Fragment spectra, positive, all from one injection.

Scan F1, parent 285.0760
# Intense (>50%)
285.076 [precursor]
# Moderate (10-50%)
242.057 [C14H10O4+•],270.052 [C15H10O5+•]
# Faint (<10%)
116.972,210.884,233.900,238.879,267.065 [C16H11O4+],273.156,277.137
Tentatively Acacetin, COc1ccc(-c2cc(=O)c3c(O)cc(O)cc3o2)cc1 or a related isomer (C16H12O5, [M+H]+). It comes off at 14.8 min.
Possible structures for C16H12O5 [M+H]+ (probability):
  0.21 Acacetin, COc1ccc(-c2cc(=O)c3c(O)cc(O)cc3o2)cc1
  0.08 Genkwanin, COc1cc(O)c2c(=O)cc(-c3ccc(O)cc3)oc2c1
  0.71 none of these

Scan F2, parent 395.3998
# Intense (>50%)
84.080 [C5H10N+],123.116 [C9H15+]
# Moderate (10-50%)
256.263 [C16H34NO+],322.310 [C21H40NO+],378.370
# Faint (<10%)
81.069 [C6H9+],244.214,395.399 [precursor]
Likely N-(2,2,6,6-tetramethylpiperidin-4-yl)hexadecanamide, CCCCCCCCCCCCCCCC(=O)NC1CC(C)(C)NC(C)(C)C1 or a close isomer (C25H50N2O, [M+H]+). It comes off at 14.5 min.
Possible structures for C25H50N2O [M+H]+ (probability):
  0.70 N-(2,2,6,6-tetramethylpiperidin-4-yl)hexadecanamide, CCCCCCCCCCCCCCCC(=O)NC1CC(C)(C)NC(C)(C)C1
  0.30 none of these

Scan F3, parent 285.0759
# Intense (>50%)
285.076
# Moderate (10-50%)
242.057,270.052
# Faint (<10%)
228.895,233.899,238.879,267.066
Ion formula C16H13O5+; adduct and structure open. It comes off at 14.9 min.

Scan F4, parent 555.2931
# Intense (>50%)
155.010 [C3H8O5P+],313.274
# Moderate (10-50%)
98.984 [H4O4P+]
# Faint (<10%)
83.085,85.101 [C6H13+],88.048,95.085 [C7H11+],95.901,102.874,109.101 [C8H13+],137.132,194.796
Likely the lipid LPI 16:0 (C25H49O12P, [M+H-H2O]+). It comes off at 14.6 min.

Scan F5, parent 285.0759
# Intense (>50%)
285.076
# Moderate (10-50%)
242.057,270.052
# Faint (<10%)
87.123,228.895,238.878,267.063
Ion formula C16H13O5+; adduct and structure open. It comes off at 14.6 min.

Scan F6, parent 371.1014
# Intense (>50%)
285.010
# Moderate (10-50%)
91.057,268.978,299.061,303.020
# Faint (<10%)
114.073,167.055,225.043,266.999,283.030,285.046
Likely siloxane background ion. It comes off at 15.1 min.

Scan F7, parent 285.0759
# Intense (>50%)
285.076 [precursor]
# Moderate (10-50%)
242.057 [C14H10O4+•],270.052 [C15H10O5+•]
# Faint (<10%)
267.065 [C16H11O4+],268.981,281.106
Tentatively Acacetin, COc1ccc(-c2cc(=O)c3c(O)cc(O)cc3o2)cc1 or a related isomer (C16H12O5, [M+H]+). It comes off at 14.8 min.
Possible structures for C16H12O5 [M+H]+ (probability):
  0.21 Acacetin, COc1ccc(-c2cc(=O)c3c(O)cc(O)cc3o2)cc1
  0.08 Genkwanin, COc1cc(O)c2c(=O)cc(-c3ccc(O)cc3)oc2c1
  0.71 none of these

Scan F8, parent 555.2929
# Intense (>50%)
155.010 [C3H8O5P+],313.274
# Moderate (10-50%)
98.984 [H4O4P+]
# Faint (<10%)
81.070,83.085,85.101 [C6H13+],95.085 [C7H11+],97.101,109.029,109.101 [C8H13+],123.117 [C9H15+],239.237 [C16H31O+]
Likely the lipid LPI 16:0 (C25H49O12P, [M+H-H2O]+). It comes off at 14.5 min.

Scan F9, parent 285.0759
# Intense (>50%)
285.076 [precursor]
# Moderate (10-50%)
242.057 [C14H10O4+•],270.052 [C15H10O5+•]
# Faint (<10%)
228.894,240.108,267.065
Tentatively Acacetin, COc1ccc(-c2cc(=O)c3c(O)cc(O)cc3o2)cc1 or a related isomer (C16H12O5, [M+H]+). It comes off at 14.5 min.
Possible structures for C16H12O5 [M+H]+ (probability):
  0.21 Acacetin, COc1ccc(-c2cc(=O)c3c(O)cc(O)cc3o2)cc1
  0.08 Genkwanin, COc1cc(O)c2c(=O)cc(-c3ccc(O)cc3)oc2c1
  0.71 none of these

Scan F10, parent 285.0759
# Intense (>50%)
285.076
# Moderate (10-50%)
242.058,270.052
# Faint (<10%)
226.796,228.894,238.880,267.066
Ion formula C16H13O5+; adduct and structure open. It comes off at 14.6 min.

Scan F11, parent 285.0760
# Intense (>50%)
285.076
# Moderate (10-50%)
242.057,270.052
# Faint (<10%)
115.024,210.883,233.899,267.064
Ion formula C16H13O5+; adduct and structure open. It comes off at 14.9 min.

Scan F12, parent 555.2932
# Intense (>50%)
155.010 [C3H8O5P+],313.275
# Moderate (10-50%)
98.984 [H4O4P+]
# Faint (<10%)
81.070,83.085,85.101 [C6H13+],95.085 [C7H11+],97.101,109.028,109.101,137.133,225.017,239.237
Likely the lipid LPI 16:0 (C25H49O12P, [M+H-H2O]+). It comes off at 14.6 min.

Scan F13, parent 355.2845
# Intense (>50%)
81.069 [C6H9+],95.085 [C7H11+],109.101 [C8H13+]
# Moderate (10-50%)
83.085 [C6H11+],91.054 [C7H7+],93.069 [C7H9+],97.101 [C7H13+],105.069 [C8H9+],107.085 [C8H11+],119.085 [C9H11+],121.101 [C9H13+],123.116 [C9H15+],133.101 [C10H13+],135.116 [C10H15+],137.132 [C10H17+],147.116 [C11H15+],149.132 [C11H17+],161.132 [C12H17+],163.148 [C12H19+],175.148 [C13H19+],245.226 [C18H29+],263.237 [C18H31O+]
Ion C21H39O4+, likely [M+H]+ of C21H38O4; structure open. It comes off at 14.5 min.

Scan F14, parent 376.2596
# Intense (>50%)
376.259 [precursor]
# Moderate (10-50%)
209.128 [C11H17N2O2+],292.202 [C16H26N3O2+],293.186 [C16H25N2O3+],302.186 [C19H26O3+•]
# Faint (<10%)
97.092,117.014,117.027,210.112,218.128 [C12H16N3O+],219.112 [C12H15N2O2+],242.138,250.292,274.191,275.175 [C16H23N2O2+],311.291,358.249
[M+H]+ of C21H33N3O3, probably CC(C)(C)C(=O)Nc1cc(NC(=O)C(C)(C)C)cc(NC(=O)C(C)(C)C)c1. It comes off at 14.5 min.
Possible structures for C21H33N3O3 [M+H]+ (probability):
  0.74 CC(C)(C)C(=O)Nc1cc(NC(=O)C(C)(C)C)cc(NC(=O)C(C)(C)C)c1
  0.26 none of these

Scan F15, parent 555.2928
# Intense (>50%)
155.010 [C3H8O5P+],313.273 [C19H37O3+]
# Moderate (10-50%)
98.984 [H4O4P+]
# Faint (<10%)
81.070 [C6H9+],95.085 [C7H11+],132.921,210.118,285.001,365.302,378.928,515.016
Likely the lipid LPI 16:0 (C25H49O12P, [M+H-H2O]+). It comes off at 14.7 min.

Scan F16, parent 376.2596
# Intense (>50%)
302.186 [C17H24N3O2+],376.259 [precursor]
# Moderate (10-50%)
209.128 [C11H17N2O2+],292.201 [C16H26N3O2+],293.185 [C16H25N2O3+]
# Faint (<10%)
218.129 [C12H16N3O+],275.176,358.248 [C21H32N3O2+]
[M+H]+ of C21H33N3O3, probably CC(C)(C)C(=O)Nc1cc(NC(=O)C(C)(C)C)cc(NC(=O)C(C)(C)C)c1. Likely class: Benzene and substituted derivatives. It comes off at 14.7 min.
Possible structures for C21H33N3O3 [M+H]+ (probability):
  0.76 CC(C)(C)C(=O)Nc1cc(NC(=O)C(C)(C)C)cc(NC(=O)C(C)(C)C)c1
  0.24 none of these

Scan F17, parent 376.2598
# Intense (>50%)
376.259 [precursor]
# Moderate (10-50%)
209.128 [C11H17N2O2+],292.202 [C18H28O3+•],293.186 [C16H25N2O3+],302.186 [C19H26O3+•]
# Faint (<10%)
80.094,275.176,358.248 [C21H32N3O2+]
[M+H]+ of C21H33N3O3, probably CC(C)(C)C(=O)Nc1cc(NC(=O)C(C)(C)C)cc(NC(=O)C(C)(C)C)c1. Likely class: Benzene and substituted derivatives. It comes off at 14.8 min.
Possible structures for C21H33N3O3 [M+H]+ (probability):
  0.75 CC(C)(C)C(=O)Nc1cc(NC(=O)C(C)(C)C)cc(NC(=O)C(C)(C)C)c1
  0.25 none of these

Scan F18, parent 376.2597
# Intense (>50%)
302.186 [C17H24N3O2+],376.259 [precursor]
# Moderate (10-50%)
209.128 [C11H17N2O2+],292.201 [C16H26N3O2+],293.185 [C16H25N2O3+]
# Faint (<10%)
187.917,218.129,275.175,353.439,358.245
[M+H]+ of C21H33N3O3, probably CC(C)(C)C(=O)Nc1cc(NC(=O)C(C)(C)C)cc(NC(=O)C(C)(C)C)c1. It comes off at 14.7 min.
Possible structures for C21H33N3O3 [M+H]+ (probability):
  0.75 CC(C)(C)C(=O)Nc1cc(NC(=O)C(C)(C)C)cc(NC(=O)C(C)(C)C)c1
  0.25 none of these

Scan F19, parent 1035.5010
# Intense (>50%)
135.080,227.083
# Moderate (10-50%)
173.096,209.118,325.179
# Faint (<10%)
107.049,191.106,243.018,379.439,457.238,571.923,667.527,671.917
Low-mass fragments fit 135.080 C9H11O+, 107.049 C7H7O+. It comes off at 15.2 min.

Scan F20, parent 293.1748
# Intense (>50%)
149.022 [C8H5O3+]
# Moderate (10-50%)
142.186,151.112 [C10H15O+],219.115
Ion C17H25O4+, likely [M+H]+ of C17H24O4; structure open. Likely class: Benzene and substituted derivatives. It comes off at 14.8 min.

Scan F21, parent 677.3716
# Intense (>50%)
677.372 [precursor]
# Moderate (10-50%)
515.319 [C27H47O9+]
# Faint (<10%)
88.058,199.766,353.127,365.105 [C12H22NaO11+]
Ion C31H58NaO14+, likely [M+Na]+ of C31H58O14; structure open. It comes off at 15.1 min.

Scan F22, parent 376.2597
# Intense (>50%)
376.259 [precursor]
# Moderate (10-50%)
209.128 [C11H17N2O2+],292.202 [C16H26N3O2+],293.185 [C16H25N2O3+],302.185 [C17H24N3O2+]
# Faint (<10%)
161.029,218.127 [C12H16N3O+],275.175 [C16H23N2O2+],302.149,358.246
[M+H]+ of C21H33N3O3, probably CC(C)(C)C(=O)Nc1cc(NC(=O)C(C)(C)C)cc(NC(=O)C(C)(C)C)c1. It comes off at 14.6 min.
Possible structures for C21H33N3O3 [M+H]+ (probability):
  0.75 CC(C)(C)C(=O)Nc1cc(NC(=O)C(C)(C)C)cc(NC(=O)C(C)(C)C)c1
  0.25 none of these

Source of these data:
Species: Sorghum bicolor
MS platform: Orbitrap Fusion
Study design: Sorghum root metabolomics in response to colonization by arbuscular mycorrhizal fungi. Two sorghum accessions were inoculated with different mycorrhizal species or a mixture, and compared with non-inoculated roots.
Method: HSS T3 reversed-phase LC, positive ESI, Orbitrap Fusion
Material: root
Strain: accession PI29
Dataset: Sorghum Root Metabolomics
MassIVE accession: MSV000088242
